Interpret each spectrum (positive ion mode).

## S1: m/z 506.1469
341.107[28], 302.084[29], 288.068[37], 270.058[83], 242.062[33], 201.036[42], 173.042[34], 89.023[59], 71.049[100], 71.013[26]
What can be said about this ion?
Small ions: 89.023 C3H5O3+, 71.049 C4H7O+, 71.013 C3H3O2+. Formula candidates: C18H29NNaO14+ 0.35. Eluted at 4.8 min.

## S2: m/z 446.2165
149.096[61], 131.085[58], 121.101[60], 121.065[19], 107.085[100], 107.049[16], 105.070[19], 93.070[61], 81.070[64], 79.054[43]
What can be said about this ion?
Formula candidates: C24H32NO7+ 0.81. Assuming C24H32NO7+: fragments: 149.096 C10H13O+, 131.085 C10H11+, 121.065 C8H9O+, 107.085 C8H11+, 107.049 C7H7O+, 105.070 C8H9+, 93.070 C7H9+, 81.070 C6H9+, 79.054 C6H7+. Eluted at 4.9 min.

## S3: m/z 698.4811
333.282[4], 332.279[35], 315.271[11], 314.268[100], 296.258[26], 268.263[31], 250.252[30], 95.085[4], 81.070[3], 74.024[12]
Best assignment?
Best ion formula, uncertain: C38H68NO10+. Eluted at 4.9 min.
Peaks: 74.024 C2H4NO2+; 250.252 C17H32N+; 268.263 C17H34NO+; 296.258 C18H34NO2+; 314.268 C18H36NO3+; 332.279 C18H38NO4+

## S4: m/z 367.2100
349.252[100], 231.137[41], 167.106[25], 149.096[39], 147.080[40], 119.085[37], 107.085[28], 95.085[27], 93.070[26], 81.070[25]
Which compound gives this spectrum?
Best ion formula, uncertain: C20H31O6+. Another ion of the same compound would help confirm this. Eluted at 4.9 min.
Peaks: 81.070 C6H9+; 93.070 C7H9+; 95.085 C7H11+; 107.085 C8H11+; 119.085 C9H11+; 147.080 C10H11O+; 149.096 C10H13O+; 167.106 C10H15O2+; 231.137 C15H19O2+

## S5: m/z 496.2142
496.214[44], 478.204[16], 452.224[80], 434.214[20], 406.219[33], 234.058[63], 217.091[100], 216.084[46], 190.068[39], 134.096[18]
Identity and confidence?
Neutral losses: H2O to 478.204, CO2 to 452.224. Formula candidates: C28H34NO5S+ 0.70; C22H35NNaO10+ 0.25. Assuming C28H34NO5S+: peaks explained: 478.204 C28H32NO4S+, 452.224 C27H34NO3S+, 434.214 C27H32NO2S+, 406.219 C26H32NOS+, 234.058 C12H12NO2S+, 216.084 C13H14NS+, 190.068 C11H12NS+, 134.096 C9H12N+. Eluted at 5.0 min.

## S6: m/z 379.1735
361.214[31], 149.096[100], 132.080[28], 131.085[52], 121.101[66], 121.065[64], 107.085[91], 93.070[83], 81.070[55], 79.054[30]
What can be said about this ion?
Best ion formula, uncertain: C20H27O7+. Eluted at 5.0 min.
Peaks: 79.054 C6H7+; 81.070 C6H9+; 93.070 C7H9+; 107.085 C8H11+; 121.065 C8H9O+; 131.085 C10H11+; 149.096 C10H13O+

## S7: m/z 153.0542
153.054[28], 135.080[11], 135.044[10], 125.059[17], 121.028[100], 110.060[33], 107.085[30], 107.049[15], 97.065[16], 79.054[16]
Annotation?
Ion C8H9O3+, likely [M+H]+ of C8H8O3; structure open. Eluted at 5.0 min.
Peaks: 79.054 C6H7+; 97.065 C6H9O+; 107.049 C7H7O+; 121.028 C7H5O2+; 125.059 C7H9O2+; 135.044 C8H7O2+; 153.054 C8H9O3+ (precursor)

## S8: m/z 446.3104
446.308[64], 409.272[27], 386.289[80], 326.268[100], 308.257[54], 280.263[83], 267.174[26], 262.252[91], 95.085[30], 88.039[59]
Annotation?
Ion C23H44NO7+, likely [M+H]+ of C23H43NO7; structure open. Eluted at 5.1 min.
Peaks: 88.039 C3H6NO2+; 95.085 C7H11+; 262.252 C18H32N+; 280.263 C18H34NO+; 308.257 C19H34NO2+; 326.268 C19H36NO3+; 386.289 C21H40NO5+; 446.308 C23H44NO7+ (precursor)

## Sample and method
Species: Alternaria
MS platform: Q Exactive
Sample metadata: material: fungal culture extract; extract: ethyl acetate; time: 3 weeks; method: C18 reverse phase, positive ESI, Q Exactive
Dataset: Chemical and Genetic Fungal Diversity
Keywords: LCMS, ALTERNARIA
